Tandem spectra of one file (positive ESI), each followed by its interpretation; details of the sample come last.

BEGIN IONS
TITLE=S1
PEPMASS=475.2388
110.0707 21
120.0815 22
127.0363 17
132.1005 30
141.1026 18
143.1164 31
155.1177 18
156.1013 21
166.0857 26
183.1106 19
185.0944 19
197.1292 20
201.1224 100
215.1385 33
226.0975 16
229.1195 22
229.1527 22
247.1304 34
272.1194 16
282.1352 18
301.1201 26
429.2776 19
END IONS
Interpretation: By mass alone: 141.1026 C7H13N2O+, 120.0815 C8H10N+. Formula: undetermined. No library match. Eluted at 3.8 min.

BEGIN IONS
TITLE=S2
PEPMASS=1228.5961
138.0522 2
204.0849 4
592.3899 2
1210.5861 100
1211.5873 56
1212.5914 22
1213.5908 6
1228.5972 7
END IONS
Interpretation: C56H94NO28+; most likely C56H93NO28 as [M+H]+. No structure assigned. Likely class: Steroids and steroid derivatives. Eluted at 3.8 min.
Fragment ions: 204.0849 C8H14NO5+ | 1210.5861 C56H92NO27+ | 1211.5873 C56H93NO27+• | 1228.5972 C56H94NO28+ precursor

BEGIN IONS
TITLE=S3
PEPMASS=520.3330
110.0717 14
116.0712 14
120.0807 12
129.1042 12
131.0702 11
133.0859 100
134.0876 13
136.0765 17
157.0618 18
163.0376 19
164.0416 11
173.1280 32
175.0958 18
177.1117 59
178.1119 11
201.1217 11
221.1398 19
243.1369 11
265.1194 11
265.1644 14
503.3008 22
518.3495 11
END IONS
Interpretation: [M+NH4]+ of C22H46O12, probably undecaethylene glycol, OCCOCCOCCOCCOCCOCCOCCOCCOCCOCCOCCO. Likely class: Organooxygen compounds. Eluted at 3.8 min.
Fragment ions: 131.0702 C6H11O3+ | 133.0859 C6H13O3+ | 163.0376 C9H7O3+ | 175.0958 C8H15O4+ | 177.1117 C8H17O4+ | 221.1398 C13H19NO2+• | 243.1369 C16H19O2+ | 265.1194 C18H17O2+ | 265.1644 C12H25O6+ | 503.3008 C22H47O12+
Structure candidates for C22H46O12 [M+NH4]+, most likely first: undecaethylene glycol, OCCOCCOCCOCCOCCOCCOCCOCCOCCOCCOCCO (0.81) | not listed (0.19)

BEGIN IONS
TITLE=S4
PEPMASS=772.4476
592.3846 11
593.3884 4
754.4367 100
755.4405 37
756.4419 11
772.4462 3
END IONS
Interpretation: C39H66NO14+; most likely C39H65NO14 as [M+H]+. No structure assigned. Eluted at 3.8 min.
Fragment ions: 592.3846 C33H54NO8+ | 754.4367 C39H64NO13+ | 772.4462 C39H66NO14+ precursor

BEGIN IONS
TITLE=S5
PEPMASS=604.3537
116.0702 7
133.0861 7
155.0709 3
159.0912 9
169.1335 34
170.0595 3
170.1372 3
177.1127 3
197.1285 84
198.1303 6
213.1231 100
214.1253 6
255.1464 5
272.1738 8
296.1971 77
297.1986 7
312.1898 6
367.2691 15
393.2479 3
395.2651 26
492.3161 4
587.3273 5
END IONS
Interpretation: Best ion formula, uncertain: C26H54NO14+. A better scan would help confirm this. Some main peaks are unassigned, so the spectrum may be mixed. Eluted at 3.9 min.

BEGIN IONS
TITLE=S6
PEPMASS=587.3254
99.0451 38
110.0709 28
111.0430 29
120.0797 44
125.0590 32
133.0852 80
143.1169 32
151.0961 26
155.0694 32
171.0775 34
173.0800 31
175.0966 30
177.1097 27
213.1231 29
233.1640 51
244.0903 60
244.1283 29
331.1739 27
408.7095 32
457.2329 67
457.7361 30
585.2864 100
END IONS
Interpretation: Formula: undetermined. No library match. Eluted at 3.9 min.

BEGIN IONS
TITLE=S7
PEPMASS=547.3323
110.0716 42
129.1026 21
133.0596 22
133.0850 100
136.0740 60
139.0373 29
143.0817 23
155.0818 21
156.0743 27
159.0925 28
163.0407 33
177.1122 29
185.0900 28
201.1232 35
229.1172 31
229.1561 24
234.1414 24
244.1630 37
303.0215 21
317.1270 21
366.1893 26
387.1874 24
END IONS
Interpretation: By mass alone: 129.1026 C6H13N2O+. Formula: undetermined. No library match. Eluted at 3.9 min.

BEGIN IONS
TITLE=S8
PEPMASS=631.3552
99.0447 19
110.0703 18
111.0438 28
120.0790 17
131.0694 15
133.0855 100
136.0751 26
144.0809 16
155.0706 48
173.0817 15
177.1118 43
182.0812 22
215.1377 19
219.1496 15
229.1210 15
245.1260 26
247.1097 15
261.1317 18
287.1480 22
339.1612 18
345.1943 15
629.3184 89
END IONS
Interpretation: By mass alone: 144.0809 C10H10N+, 99.0447 C5H7O2+. Formula: undetermined. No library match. Eluted at 4.0 min.

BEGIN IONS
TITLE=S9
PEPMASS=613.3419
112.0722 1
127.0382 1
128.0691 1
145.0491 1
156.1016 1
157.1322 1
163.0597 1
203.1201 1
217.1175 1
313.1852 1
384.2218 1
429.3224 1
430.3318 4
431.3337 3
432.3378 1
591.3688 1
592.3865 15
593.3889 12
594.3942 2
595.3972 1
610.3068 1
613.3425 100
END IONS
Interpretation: Best ion formula, uncertain: C26H54NaO14+. Another ion of the same compound would help confirm this. Eluted at 4.0 min.

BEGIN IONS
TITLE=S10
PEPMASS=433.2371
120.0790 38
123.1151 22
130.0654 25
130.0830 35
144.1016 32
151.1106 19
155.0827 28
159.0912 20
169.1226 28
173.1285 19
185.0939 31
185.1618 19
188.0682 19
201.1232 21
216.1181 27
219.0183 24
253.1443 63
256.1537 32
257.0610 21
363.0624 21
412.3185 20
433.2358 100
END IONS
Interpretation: Best ion formula, uncertain: C20H37N2O6S+. A better scan would help confirm this. Eluted at 4.1 min.
Fragment ions: 130.0654 C9H8N+ | 144.1016 C7H14NO2+ | 151.1106 C10H15O+ | 159.0912 C10H11N2+ | 169.1226 C10H17O2+ | 173.1285 C8H17N2O2+ | 201.1232 C9H17N2O3+ | 256.1537 C13H22NO4+ | 433.2358 C20H37N2O6S+ precursor

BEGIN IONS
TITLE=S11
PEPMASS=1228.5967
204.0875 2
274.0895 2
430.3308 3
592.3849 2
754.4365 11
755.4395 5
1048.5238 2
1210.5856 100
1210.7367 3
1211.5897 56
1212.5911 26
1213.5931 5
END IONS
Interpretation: C56H94NO28+; most likely C56H93NO28 as [M+H]+. No structure assigned. Likely class: Steroids and steroid derivatives. Eluted at 4.1 min.
Fragment ions: 1210.5856 C56H92NO27+ | 1211.5897 C56H93NO27+•

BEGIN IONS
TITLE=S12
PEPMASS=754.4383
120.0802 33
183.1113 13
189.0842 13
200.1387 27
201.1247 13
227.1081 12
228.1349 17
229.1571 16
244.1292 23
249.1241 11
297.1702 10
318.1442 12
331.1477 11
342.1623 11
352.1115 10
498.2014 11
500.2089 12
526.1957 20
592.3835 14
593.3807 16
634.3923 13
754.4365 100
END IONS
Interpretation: Best ion formula, uncertain: C39H64NO13+. Another ion of the same compound would help confirm this. Eluted at 4.1 min.
Fragment ions: 120.0802 C8H10N+ | 229.1571 C16H21O+ | 297.1702 C16H25O5+ | 318.1442 C18H22O5+• | 331.1477 C26H19+ | 342.1623 C24H22O2+• | 352.1115 C27H14N+ | 500.2089 C23H34NO11+ | 592.3835 C33H54NO8+ | 593.3807 C37H53O6+ | 634.3923 C35H56NO9+ | 754.4365 C39H64NO13+ precursor

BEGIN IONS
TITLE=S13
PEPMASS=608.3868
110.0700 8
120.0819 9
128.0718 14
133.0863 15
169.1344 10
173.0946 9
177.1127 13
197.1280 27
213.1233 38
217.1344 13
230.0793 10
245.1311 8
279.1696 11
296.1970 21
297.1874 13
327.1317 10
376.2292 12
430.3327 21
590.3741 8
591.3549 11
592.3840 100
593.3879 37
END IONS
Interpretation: Best ion formula, uncertain: C26H58NO14+. A better scan would help confirm this. Some main peaks are unassigned, so the spectrum may be mixed. Eluted at 4.1 min.

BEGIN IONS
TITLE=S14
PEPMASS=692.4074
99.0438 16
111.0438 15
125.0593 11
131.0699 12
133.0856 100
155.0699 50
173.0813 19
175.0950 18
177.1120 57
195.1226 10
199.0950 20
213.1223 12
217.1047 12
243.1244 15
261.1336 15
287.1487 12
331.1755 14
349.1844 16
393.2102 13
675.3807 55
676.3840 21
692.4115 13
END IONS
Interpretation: Best ion formula, uncertain: C30H62NO16+. Eluted at 4.1 min.
Fragment ions: 99.0438 C5H7O2+ | 111.0438 C6H7O2+ | 125.0593 C7H9O2+ | 131.0699 C6H11O3+ | 133.0856 C6H13O3+ | 155.0699 C8H11O3+ | 173.0813 C8H13O4+ | 175.0950 C8H15O4+ | 177.1120 C8H17O4+ | 195.1226 C8H19O5+ | 199.0950 C10H15O4+ | 217.1047 C10H17O5+ | 243.1244 C15H17NO2+• | 261.1336 C12H21O6+ | 287.1487 C14H23O6+ | 331.1755 C16H27O7+ | 349.1844 C16H29O8+ | 675.3807 C30H59O16+ | 692.4115 C30H62NO16+ precursor

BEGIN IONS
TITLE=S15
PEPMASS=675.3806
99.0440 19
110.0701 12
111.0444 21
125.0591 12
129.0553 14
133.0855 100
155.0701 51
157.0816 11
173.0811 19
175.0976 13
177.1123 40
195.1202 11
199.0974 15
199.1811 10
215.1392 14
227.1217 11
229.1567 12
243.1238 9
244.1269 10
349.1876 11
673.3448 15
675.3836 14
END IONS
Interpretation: C30H59O16+; most likely C30H58O16 as [M+H]+. No structure assigned. Eluted at 4.2 min.
Fragment ions: 99.0440 C5H7O2+ | 111.0444 C6H7O2+ | 125.0591 C7H9O2+ | 129.0553 C6H9O3+ | 133.0855 C6H13O3+ | 155.0701 C8H11O3+ | 173.0811 C8H13O4+ | 177.1123 C8H17O4+ | 229.1567 C16H21O+ | 675.3836 C30H59O16+ precursor
Structure candidates for C30H58O16 [M+H]+, most likely first: O=C(CCCCC(=O)OCCOCCOCCOCCOCCOCCO)OCCOCCOCCOCCOCCOCCO (in silico) (0.06) | O=C(O)CCCCC(=O)OCCOCCOCCOCCOCCOCCOCCOCCOCCOCCOCCOCCO (0.03) | OCCOCCOCCOCCOCCOCCOC1COC2C(OCCOCCOCCOCCOCCOCCO)COC12 (in silico) (0.03) | not listed (0.88)

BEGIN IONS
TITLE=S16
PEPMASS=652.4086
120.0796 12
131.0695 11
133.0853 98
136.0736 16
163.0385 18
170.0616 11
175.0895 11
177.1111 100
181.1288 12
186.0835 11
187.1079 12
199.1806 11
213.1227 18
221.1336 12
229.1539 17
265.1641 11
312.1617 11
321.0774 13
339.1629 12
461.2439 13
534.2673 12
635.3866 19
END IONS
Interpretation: [M+NH4]+ of C28H58O15, probably HO-PEG14-OH, OCCOCCOCCOCCOCCOCCOCCOCCOCCOCCOCCOCCOCCOCCO. Likely class: Organooxygen compounds. Eluted at 4.2 min.
Fragment ions: 131.0695 C6H11O3+ | 133.0853 C6H13O3+ | 163.0385 C9H7O3+ | 177.1111 C8H17O4+ | 265.1641 C12H25O6+ | 339.1629 C14H27O9+ | 635.3866 C28H59O15+
Structure candidates for C28H58O15 [M+NH4]+, most likely first: HO-PEG14-OH, OCCOCCOCCOCCOCCOCCOCCOCCOCCOCCOCCOCCOCCOCCO (0.85) | not listed (0.15)

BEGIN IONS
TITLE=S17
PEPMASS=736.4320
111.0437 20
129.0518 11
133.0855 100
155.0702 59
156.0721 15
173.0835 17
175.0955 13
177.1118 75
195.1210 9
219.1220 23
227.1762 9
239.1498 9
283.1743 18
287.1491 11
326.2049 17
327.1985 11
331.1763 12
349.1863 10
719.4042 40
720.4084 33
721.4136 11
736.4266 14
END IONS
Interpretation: Best ion formula, uncertain: C32H66NO17+. Eluted at 4.3 min.
Fragment ions: 111.0437 C6H7O2+ | 133.0855 C6H13O3+ | 155.0702 C8H11O3+ | 173.0835 C11H11NO+• | 175.0955 C8H15O4+ | 177.1118 C8H17O4+ | 195.1210 C8H19O5+ | 219.1220 C10H19O5+ | 239.1498 C10H23O6+ | 283.1743 C12H27O7+ | 287.1491 C14H23O6+ | 327.1985 C14H31O8+ | 349.1863 C16H29O8+ | 719.4042 C32H63O17+ | 736.4266 C32H66NO17+ precursor

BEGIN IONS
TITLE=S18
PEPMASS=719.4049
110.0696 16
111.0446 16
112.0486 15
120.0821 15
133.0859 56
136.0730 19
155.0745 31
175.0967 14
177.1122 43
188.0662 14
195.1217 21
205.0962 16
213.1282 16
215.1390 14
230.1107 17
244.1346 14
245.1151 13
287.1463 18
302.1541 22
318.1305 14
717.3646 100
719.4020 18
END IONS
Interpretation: By mass alone: 111.0446 C6H7O2+. Formula: undetermined. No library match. Eluted at 4.3 min.

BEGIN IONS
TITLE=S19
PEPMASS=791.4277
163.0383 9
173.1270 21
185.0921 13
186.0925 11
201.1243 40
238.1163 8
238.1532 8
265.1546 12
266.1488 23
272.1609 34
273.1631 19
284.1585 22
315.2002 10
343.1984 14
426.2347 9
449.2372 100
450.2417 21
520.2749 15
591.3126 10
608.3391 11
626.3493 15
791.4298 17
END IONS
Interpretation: Tentatively CC(NC(=O)C(NC(=O)C(N)C(C)O)C(C)C)C(=O)NC(C)C(=O)N1CCCC1C(=O)NC(CO)C(=O)NC(C(=O)NC(Cc1ccccc1)C(=O)O)C(C)C or a related isomer (C37H58N8O11, [M+H]+). Likely class: Polypeptides. Eluted at 4.3 min.
Fragment ions: 163.0383 C9H7O3+ | 173.1270 C8H17N2O2+ | 185.0921 C8H13N2O3+ | 201.1243 C12H15N3+• | 238.1532 C12H20N3O2+ | 265.1546 C14H21N2O3+ | 266.1488 C13H20N3O3+ | 284.1585 C13H22N3O4+ | 791.4298 C37H59N8O11+ precursor
Structure candidates for C37H58N8O11 [M+H]+, most likely first: CC(NC(=O)C(NC(=O)C(N)C(C)O)C(C)C)C(=O)NC(C)C(=O)N1CCCC1C(=O)NC(CO)C(=O)NC(C(=O)NC(Cc1ccccc1)C(=O)O)C(C)C (0.39) | not listed (0.61)

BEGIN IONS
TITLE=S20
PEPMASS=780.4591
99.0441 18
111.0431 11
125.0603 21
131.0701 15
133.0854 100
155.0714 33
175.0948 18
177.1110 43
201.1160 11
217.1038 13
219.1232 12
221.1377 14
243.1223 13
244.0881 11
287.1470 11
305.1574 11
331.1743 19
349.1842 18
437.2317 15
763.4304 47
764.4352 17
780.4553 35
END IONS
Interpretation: Losses from the precursor: NH3 to 763.4304. By mass alone: 125.0603 C7H9O2+. Formula: undetermined. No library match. Eluted at 4.4 min.

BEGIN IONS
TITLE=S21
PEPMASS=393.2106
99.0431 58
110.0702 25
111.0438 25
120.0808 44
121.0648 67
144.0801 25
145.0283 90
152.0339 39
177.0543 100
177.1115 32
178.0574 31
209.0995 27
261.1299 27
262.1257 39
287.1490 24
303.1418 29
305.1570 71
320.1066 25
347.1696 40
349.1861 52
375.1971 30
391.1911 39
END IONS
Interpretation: Losses from the precursor: H2O to 375.1971, C2H6O to 347.1696. By mass alone: 144.0801 C10H10N+, 120.0808 C8H10N+. Formula: undetermined. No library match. Eluted at 4.4 min.

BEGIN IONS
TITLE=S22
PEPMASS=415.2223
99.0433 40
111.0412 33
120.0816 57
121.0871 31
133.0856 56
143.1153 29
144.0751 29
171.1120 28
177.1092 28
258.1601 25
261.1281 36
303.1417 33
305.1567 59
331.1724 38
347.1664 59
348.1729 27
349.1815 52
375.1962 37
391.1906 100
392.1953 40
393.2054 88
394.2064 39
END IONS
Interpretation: By mass alone: 144.0751 C5H10N3O2+, 120.0816 C8H10N+. Formula: undetermined. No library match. Eluted at 4.5 min.

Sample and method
Organisms in the study include: Homo sapiens, Rattus norvegicus
Mass spectrometer: maXis
Preparation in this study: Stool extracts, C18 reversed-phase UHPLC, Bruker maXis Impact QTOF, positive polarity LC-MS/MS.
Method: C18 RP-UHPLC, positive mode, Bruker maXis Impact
Material: stool
Dataset: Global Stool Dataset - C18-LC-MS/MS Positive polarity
Tags: Stool
Accession: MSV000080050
